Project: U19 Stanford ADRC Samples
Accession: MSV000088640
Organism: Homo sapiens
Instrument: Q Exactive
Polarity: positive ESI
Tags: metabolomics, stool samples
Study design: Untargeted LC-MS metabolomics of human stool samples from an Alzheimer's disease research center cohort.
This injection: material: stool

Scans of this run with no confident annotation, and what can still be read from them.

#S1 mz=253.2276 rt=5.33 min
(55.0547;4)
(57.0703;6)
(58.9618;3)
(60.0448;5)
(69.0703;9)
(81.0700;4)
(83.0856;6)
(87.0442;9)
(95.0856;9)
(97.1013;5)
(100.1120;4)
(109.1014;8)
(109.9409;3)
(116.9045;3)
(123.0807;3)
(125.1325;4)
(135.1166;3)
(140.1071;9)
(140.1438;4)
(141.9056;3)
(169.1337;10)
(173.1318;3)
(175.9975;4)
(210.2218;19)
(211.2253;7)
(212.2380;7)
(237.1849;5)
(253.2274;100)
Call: Ion formula probably C15H29N2O+. This scan alone may not settle the call.
Peaks: 253.2274 precursor; 210.2218 C14H28N+; 169.1337 C9H17N2O+; 140.1438 C9H18N+; 140.1071 C8H14NO+; 135.1166 C10H15+; 125.1325 C9H17+; 123.0807 C8H11O+; 109.1014 C8H13+; 100.1120 C6H14N+; 97.1013 C7H13+; 95.0856 C7H11+; 83.0856 C6H11+; 81.0700 C6H9+; 69.0703 C5H9+; 60.0448 C2H6NO+; 57.0703 C4H9+; 55.0547 C4H7+

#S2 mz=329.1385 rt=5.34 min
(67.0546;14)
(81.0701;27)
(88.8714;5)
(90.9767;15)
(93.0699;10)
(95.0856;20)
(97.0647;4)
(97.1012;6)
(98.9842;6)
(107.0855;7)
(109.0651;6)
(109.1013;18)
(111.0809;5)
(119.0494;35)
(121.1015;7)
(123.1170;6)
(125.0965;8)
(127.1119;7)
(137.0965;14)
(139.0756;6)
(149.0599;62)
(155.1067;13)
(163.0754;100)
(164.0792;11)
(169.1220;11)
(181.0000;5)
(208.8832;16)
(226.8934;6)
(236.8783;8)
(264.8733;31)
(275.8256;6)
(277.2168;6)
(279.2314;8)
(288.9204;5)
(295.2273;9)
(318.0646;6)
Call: C19H21O5+; most likely C19H20O5 as [M+H]+. No structure assigned.
Chance of each structure for C19H20O5 [M+H]+: 2-(2-benzoyloxyethoxy)ethyl 4-methylbenzoate, Cc1ccc(C(=O)OCCOCCOC(=O)c2ccccc2)cc1, p=0.17; none of these, p=0.83
Peaks: 163.0754 C10H11O2+; 155.1067 C9H15O2+; 149.0599 C9H9O2+; 139.0756 C8H11O2+; 137.0965 C9H13O+; 127.1119 C8H15O+; 125.0965 C8H13O+; 123.1170 C9H15+; 121.1015 C9H13+; 119.0494 C8H7O+; 111.0809 C7H11O+; 109.1013 C8H13+; 109.0651 C7H9O+; 107.0855 C8H11+; 97.1012 C7H13+; 97.0647 C6H9O+; 95.0856 C7H11+; 93.0699 C7H9+; 81.0701 C6H9+; 67.0546 C5H7+

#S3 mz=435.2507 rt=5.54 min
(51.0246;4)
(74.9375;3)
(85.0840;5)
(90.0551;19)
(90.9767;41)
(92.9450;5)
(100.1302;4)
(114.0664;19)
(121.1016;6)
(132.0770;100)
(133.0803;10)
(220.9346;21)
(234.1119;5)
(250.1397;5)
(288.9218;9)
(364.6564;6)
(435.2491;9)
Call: Ion formula C23H40KO5+; adduct and structure open. This ion alone may not settle the call.

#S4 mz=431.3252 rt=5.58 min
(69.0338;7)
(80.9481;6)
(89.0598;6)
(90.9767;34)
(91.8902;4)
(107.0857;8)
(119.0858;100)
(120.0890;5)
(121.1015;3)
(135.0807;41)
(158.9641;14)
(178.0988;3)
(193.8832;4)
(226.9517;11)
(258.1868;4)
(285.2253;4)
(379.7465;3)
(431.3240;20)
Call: Fragments with one fitting formula: 135.0807 C9H11O+, 119.0858 C9H11+, 107.0857 C8H11+, 89.0598 C4H9O2+, 69.0338 C4H5O+.

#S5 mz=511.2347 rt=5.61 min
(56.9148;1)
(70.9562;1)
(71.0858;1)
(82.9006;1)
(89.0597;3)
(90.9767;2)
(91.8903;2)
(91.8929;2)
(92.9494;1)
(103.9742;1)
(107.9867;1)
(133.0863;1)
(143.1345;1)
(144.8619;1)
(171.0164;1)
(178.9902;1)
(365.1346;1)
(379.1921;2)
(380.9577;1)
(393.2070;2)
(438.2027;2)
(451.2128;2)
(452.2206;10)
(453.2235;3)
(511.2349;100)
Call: Neutral losses: C2H4O2 to 451.2128, C5H8O4 to 379.1921. Fragments with one fitting formula: 133.0863 C6H13O3+, 89.0597 C4H9O2+, 71.0858 C5H11+.

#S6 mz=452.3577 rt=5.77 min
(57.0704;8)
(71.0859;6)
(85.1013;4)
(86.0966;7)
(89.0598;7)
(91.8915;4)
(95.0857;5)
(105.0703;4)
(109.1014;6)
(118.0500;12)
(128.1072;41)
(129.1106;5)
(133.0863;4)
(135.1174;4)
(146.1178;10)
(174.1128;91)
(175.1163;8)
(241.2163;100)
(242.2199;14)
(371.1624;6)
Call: Ion formula C23H50NO7+; adduct and structure open. This scan alone may not settle the call.
Peaks: 241.2163 C15H29O2+; 174.1128 C8H16NO3+; 109.1014 C8H13+; 95.0857 C7H11+; 89.0598 C4H9O2+; 85.1013 C6H13+; 71.0859 C5H11+; 57.0704 C4H9+

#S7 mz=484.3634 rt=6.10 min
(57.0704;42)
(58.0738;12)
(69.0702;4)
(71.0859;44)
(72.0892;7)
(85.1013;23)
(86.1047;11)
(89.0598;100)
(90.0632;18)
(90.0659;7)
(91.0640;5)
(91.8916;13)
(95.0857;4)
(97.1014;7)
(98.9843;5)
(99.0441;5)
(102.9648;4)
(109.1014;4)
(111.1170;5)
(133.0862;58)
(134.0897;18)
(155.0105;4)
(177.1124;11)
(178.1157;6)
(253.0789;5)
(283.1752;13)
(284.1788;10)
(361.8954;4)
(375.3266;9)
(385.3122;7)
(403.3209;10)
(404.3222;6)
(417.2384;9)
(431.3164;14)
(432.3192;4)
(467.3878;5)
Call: C27H50NO6+; most likely C27H46O6 as [M+NH4]+. No structure assigned.
Peaks: 431.3164 C27H43O4+; 403.3209 C26H43O3+; 375.3266 C25H43O2+; 111.1170 C8H15+; 109.1014 C8H13+; 99.0441 C5H7O2+; 97.1014 C7H13+; 95.0857 C7H11+; 85.1013 C6H13+; 71.0859 C5H11+; 69.0702 C5H9+; 57.0704 C4H9+

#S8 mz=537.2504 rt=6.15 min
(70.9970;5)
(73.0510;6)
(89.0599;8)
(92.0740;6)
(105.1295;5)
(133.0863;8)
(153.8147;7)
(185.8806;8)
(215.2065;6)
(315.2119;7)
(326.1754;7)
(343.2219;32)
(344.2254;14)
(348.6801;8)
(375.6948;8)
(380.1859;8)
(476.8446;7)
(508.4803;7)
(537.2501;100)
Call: Fragments with one fitting formula: 133.0863 C6H13O3+, 89.0599 C4H9O2+.

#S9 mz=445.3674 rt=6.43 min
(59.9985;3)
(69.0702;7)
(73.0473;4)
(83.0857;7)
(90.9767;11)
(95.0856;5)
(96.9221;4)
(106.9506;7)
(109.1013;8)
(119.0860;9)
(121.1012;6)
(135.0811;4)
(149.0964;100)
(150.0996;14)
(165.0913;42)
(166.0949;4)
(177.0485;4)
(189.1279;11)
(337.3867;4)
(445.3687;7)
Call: C29H49O3+; most likely C29H48O3 as [M+H]+. No structure assigned. Class: Prenol lipids.
Chance of each structure for C29H48O3 [M+H]+: Cc1c(C)c2c(c(C)c1O)CC(=O)C(C)(CCCC(C)CCCC(C)CCCC(C)C)O2, p=0.06; Cc1c(C)c2c(c(C)c1O)CCC(C)(CCCC(C)CCCC(C)CCCC(C)C=O)O2 (in silico), p=0.03; Cc1c(C)c2c(c(C)c1O)CCC(C)(C(=O)CCC(C)CCCC(C)CCCC(C)C)O2 (in silico), p=0.03; none of these, p=0.88
Peaks: 445.3687 precursor; 189.1279 C13H17O+; 165.0913 C10H13O2+; 149.0964 C10H13O+; 121.1012 C9H13+; 119.0860 C9H11+; 109.1013 C8H13+; 95.0856 C7H11+; 83.0857 C6H11+; 69.0702 C5H9+

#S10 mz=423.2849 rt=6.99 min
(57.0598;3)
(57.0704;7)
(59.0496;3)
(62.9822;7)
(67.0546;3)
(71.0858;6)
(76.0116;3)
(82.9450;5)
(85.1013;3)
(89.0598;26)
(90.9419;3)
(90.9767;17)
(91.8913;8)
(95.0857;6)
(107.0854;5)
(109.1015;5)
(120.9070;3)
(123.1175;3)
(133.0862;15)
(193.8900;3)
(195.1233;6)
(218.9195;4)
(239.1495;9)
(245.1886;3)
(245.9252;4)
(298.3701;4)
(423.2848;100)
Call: Fragments with one fitting formula: 133.0862 C6H13O3+, 123.1175 C9H15+, 109.1015 C8H13+, 107.0854 C8H11+, 95.0857 C7H11+, 89.0598 C4H9O2+, 85.1013 C6H13+, 71.0858 C5H11+, 67.0546 C5H7+, 59.0496 C3H7O+, 57.0704 C4H9+.

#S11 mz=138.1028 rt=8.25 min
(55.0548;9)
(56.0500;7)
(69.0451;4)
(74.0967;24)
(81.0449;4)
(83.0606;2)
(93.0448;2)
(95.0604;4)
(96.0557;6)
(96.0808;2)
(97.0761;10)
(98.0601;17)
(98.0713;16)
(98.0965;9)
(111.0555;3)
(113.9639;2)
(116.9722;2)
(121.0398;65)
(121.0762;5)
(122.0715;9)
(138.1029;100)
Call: Ion formula C7H12N3+; adduct and structure open. This scan alone may not settle the call.

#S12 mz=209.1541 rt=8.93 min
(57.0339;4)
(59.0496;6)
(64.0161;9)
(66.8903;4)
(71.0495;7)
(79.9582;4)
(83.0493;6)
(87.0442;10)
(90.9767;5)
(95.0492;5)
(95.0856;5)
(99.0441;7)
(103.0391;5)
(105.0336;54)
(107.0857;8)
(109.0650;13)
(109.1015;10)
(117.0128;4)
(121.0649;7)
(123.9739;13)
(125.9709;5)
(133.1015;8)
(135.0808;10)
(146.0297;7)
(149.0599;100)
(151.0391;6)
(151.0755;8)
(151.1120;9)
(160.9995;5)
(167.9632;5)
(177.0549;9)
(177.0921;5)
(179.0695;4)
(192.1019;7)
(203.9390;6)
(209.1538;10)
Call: Ion formula probably C13H21O2+. Much of the strong signal is not assigned to this ion.
